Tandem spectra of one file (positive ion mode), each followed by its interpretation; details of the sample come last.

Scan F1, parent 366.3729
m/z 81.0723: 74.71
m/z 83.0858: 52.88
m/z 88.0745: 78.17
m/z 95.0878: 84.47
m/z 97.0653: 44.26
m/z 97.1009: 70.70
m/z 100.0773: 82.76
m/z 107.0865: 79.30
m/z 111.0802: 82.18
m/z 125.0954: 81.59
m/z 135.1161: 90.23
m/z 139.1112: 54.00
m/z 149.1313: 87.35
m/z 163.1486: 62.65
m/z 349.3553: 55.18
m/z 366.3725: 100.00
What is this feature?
Ion formula probably C24H48NO+. It comes off at 643 s.

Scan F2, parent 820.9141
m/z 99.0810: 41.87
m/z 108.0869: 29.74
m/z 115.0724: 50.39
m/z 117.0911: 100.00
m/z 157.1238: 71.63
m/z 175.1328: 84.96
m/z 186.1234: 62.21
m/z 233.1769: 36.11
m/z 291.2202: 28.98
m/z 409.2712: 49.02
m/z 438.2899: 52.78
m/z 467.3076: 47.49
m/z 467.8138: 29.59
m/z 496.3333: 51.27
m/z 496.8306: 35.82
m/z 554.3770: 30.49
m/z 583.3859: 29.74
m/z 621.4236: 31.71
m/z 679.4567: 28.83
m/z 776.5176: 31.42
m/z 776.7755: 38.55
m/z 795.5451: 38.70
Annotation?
Fragments with one fitting formula: 117.0911 C6H13O2+, 99.0810 C6H11O+. No formula scored well. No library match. It comes off at 646 s.

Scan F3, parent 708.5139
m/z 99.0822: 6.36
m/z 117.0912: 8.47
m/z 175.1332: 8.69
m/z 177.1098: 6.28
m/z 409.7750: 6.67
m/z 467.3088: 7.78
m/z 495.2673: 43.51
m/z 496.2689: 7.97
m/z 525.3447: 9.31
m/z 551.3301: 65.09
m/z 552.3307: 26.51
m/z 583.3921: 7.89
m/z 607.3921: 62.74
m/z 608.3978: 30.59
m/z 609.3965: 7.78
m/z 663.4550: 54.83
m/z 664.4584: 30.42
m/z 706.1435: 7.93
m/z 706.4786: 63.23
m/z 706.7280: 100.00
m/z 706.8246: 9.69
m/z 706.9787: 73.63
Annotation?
Mass differences fit C2H7N to 663.4550. Fragments with one fitting formula: 117.0912 C6H13O2+. No formula scored well. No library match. It comes off at 669 s.

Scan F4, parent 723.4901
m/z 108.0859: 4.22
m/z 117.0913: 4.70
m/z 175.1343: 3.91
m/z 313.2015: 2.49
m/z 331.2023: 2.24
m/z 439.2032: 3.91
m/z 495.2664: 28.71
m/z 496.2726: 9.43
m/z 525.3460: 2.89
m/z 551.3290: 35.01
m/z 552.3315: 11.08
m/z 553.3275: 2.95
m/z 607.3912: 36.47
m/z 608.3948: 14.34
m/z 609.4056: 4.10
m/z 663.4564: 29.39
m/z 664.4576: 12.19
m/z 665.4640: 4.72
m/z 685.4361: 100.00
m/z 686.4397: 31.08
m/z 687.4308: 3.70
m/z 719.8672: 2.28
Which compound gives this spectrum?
Ion formula probably C39H73NaO8P+. This ion alone may not settle the call. Much of the strong signal is not assigned to this ion. It comes off at 669 s.

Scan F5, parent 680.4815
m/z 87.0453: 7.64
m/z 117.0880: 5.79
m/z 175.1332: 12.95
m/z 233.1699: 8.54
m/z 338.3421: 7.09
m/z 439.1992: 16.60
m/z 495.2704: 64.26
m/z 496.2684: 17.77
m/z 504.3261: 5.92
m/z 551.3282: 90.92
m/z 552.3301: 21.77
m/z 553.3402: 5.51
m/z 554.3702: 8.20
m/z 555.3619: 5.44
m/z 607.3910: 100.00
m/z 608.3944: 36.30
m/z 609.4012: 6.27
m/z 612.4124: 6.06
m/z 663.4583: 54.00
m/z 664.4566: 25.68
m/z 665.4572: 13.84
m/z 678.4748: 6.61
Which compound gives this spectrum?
Ion formula probably C42H67NO4P+. This ion alone may not settle the call. It comes off at 669 s.

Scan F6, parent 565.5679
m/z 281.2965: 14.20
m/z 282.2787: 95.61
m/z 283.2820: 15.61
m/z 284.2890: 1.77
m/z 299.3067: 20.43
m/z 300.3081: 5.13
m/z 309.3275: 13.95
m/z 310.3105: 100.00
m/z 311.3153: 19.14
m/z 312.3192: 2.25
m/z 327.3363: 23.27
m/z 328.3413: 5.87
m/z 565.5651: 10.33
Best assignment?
[M+H]+ of C36H72N2O2; a weak lead is N-[2-(hexadecanoylamino)ethyl]octadecanamide, CCCCCCCCCCCCCCCCCC(=O)NCCNC(=O)CCCCCCCCCCCCCCC or something close to it. Likely class: Fatty Acyls. (p = 0.52). It comes off at 671 s.
Annotated peaks: m/z 281.2965 C18H37N2+ | m/z 282.2787 C18H36NO+ | m/z 299.3067 C18H39N2O+ | m/z 309.3275 C20H41N2+ | m/z 310.3105 C20H40NO+ | m/z 327.3363 C20H43N2O+ | m/z 565.5651 C36H73N2O2+ precursor
Ranked candidates for C36H72N2O2 [M+H]+: N-[2-(hexadecanoylamino)ethyl]octadecanamide, CCCCCCCCCCCCCCCCCC(=O)NCCNC(=O)CCCCCCCCCCCCCCC, p=0.43 | other, p=0.57

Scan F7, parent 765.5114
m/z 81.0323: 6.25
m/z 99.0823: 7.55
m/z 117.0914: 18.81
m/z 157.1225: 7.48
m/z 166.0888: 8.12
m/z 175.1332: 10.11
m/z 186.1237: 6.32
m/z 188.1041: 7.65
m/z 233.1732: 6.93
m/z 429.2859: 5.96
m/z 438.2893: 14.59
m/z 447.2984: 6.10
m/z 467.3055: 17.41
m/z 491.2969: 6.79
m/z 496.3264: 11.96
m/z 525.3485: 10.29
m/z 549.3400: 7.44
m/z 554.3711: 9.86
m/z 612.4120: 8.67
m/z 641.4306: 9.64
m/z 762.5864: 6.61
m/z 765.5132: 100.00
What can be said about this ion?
Fragments with one fitting formula: 157.1225 C9H17O2+, 117.0914 C6H13O2+. No formula scored well. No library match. It comes off at 678 s.

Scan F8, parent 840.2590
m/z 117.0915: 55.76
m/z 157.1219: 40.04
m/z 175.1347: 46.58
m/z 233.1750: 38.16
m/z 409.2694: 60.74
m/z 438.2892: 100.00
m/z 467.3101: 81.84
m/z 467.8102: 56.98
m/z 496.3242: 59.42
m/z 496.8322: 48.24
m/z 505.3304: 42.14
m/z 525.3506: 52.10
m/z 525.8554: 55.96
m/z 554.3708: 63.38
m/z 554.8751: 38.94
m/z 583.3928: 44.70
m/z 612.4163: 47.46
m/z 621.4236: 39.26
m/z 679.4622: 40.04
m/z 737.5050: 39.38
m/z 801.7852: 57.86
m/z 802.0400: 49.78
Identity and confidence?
Fragments with one fitting formula: 117.0915 C6H13O2+. No formula scored well. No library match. It comes off at 685 s.

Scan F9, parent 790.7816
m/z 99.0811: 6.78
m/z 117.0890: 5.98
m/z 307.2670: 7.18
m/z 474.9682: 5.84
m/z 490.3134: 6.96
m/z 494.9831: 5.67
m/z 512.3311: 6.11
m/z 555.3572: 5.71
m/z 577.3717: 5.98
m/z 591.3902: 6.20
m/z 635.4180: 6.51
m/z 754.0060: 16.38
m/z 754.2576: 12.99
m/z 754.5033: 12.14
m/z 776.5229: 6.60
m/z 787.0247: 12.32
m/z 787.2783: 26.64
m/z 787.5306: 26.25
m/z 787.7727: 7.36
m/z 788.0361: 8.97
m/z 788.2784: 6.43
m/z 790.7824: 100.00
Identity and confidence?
Fragments with one fitting formula: 99.0811 C6H11O+. No formula scored well. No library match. It comes off at 690 s.

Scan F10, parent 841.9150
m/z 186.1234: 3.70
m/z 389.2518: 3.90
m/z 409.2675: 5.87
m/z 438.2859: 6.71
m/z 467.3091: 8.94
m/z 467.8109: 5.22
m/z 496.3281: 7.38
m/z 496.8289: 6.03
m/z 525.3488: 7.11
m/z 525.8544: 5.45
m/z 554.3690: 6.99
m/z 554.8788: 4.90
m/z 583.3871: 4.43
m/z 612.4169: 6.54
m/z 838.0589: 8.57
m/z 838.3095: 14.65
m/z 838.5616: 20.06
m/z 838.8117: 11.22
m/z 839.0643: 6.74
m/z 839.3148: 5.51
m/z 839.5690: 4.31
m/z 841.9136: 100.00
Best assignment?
No formula scored well. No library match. It comes off at 724 s.

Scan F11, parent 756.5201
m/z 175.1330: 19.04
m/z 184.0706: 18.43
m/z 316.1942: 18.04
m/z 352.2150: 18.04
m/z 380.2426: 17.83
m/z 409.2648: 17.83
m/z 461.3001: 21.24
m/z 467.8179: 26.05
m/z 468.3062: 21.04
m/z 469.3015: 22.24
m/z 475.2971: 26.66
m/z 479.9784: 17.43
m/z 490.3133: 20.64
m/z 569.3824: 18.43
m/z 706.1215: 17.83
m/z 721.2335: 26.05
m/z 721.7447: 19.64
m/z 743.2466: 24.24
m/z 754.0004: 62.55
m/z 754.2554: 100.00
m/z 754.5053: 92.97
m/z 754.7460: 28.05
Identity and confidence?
No formula scored well. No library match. It comes off at 726 s.

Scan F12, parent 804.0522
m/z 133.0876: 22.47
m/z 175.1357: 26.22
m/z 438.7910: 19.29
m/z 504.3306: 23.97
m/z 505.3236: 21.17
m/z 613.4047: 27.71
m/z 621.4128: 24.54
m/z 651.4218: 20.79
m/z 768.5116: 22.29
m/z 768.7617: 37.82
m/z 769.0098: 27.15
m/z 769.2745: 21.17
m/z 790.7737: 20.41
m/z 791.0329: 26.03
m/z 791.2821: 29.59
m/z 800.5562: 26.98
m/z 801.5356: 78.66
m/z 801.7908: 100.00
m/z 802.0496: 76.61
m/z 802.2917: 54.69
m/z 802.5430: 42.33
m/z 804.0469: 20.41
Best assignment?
No formula scored well. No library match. It comes off at 750 s.

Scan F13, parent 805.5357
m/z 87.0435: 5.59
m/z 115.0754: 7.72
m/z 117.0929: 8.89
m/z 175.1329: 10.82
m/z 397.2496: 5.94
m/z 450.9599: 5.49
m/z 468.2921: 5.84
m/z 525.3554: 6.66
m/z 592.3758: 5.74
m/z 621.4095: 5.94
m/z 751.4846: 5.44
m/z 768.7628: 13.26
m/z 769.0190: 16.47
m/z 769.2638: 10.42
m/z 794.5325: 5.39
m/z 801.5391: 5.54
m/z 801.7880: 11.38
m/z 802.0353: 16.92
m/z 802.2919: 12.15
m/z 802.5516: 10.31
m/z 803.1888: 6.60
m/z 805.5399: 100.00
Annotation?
Fragments with one fitting formula: 115.0754 C6H11O2+, 87.0435 C4H7O2+. No formula scored well. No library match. It comes off at 753 s.

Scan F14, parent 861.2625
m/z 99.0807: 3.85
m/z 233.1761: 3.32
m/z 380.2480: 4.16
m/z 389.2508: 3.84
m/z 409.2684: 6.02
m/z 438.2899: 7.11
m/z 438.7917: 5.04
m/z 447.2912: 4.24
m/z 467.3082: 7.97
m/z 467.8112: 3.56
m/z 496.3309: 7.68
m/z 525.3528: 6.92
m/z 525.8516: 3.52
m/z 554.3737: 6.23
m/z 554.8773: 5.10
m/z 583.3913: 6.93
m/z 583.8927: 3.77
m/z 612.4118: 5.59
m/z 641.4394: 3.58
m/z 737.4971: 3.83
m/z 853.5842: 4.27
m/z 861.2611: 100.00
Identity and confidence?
Fragments with one fitting formula: 99.0807 C6H11O+. No formula scored well. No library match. It comes off at 776 s.

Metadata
Acquired on: maXis
Method: no injection blank
Run type: blank
Data set: GFOP - Food - Plate15 grain
